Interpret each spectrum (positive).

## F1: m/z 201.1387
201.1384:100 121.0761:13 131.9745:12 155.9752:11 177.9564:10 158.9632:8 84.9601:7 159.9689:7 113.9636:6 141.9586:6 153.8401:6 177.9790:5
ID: C13H17N2+; most likely C13H16N2 as [M+H]+. No structure assigned. It comes off at 81 s.

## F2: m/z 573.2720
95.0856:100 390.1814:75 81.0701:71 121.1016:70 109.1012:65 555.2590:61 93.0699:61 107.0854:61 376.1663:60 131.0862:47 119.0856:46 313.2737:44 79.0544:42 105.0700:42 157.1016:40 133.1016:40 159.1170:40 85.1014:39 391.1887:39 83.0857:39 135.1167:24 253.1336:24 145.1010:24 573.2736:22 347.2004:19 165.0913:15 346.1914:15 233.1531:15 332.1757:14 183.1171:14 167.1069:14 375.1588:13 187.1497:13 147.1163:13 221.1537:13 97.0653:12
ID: Ranked ion formulas (unconfirmed): C31H41O10+ (96% of fragment height). Assuming C31H41O10+: fragments: 555.2590 C31H39O9+, 347.2004 C24H27O2+, 233.1531 C15H21O2+, 221.1537 C14H21O2+, 183.1171 C14H15+, 167.1069 C10H15O2+, 165.0913 C10H13O2+, 159.1170 C12H15+, 157.1016 C12H13+, 147.1163 C11H15+, 145.1010 C11H13+, 135.1167 C10H15+, 133.1016 C10H13+, 131.0862 C10H11+, 121.1016 C9H13+, 119.0856 C9H11+, 109.1012 C8H13+, 107.0854 C8H11+, 105.0700 C8H9+, 97.0653 C6H9O+, 95.0856 C7H11+, 93.0699 C7H9+, 85.1014 C6H13+, 83.0857 C6H11+, 81.0701 C6H9+, 79.0544 C6H7+. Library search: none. It comes off at 299 s.

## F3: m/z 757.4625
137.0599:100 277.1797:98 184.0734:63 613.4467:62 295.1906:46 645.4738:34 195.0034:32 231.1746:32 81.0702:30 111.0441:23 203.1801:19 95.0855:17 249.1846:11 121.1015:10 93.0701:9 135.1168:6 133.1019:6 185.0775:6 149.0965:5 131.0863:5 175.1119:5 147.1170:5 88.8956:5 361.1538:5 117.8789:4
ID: Low-mass fragments fit 149.0965 C10H13O+, 147.1170 C11H15+, 135.1168 C10H15+, 133.1019 C10H13+, 121.1015 C9H13+, 111.0441 C6H7O2+, 95.0855 C7H11+, 93.0701 C7H9+, 81.0702 C6H9+. No confident formula. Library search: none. It comes off at 462 s.

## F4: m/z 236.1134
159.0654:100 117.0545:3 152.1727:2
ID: [M+NH4]+ of C9H14O6; a weak lead is triacetin, CC(=O)OCC(COC(C)=O)OC(C)=O or something close to it. It comes off at 540 s.
Assigned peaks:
- 159.0654 C7H11O4+ (loss of C2H7NO2)
Candidates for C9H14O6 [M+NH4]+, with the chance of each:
- triacetin, CC(=O)OCC(COC(C)=O)OC(C)=O: 48%
- something else: 52%

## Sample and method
Sample origin: Cucumis melo
Acquired on: q-exactive
Run details: material: leaf; treatment: seed bacterization with Bacillus subtilis 3610; time: 45 days plant
Data set: Bacterized plants 2 - control and 3610
Accession: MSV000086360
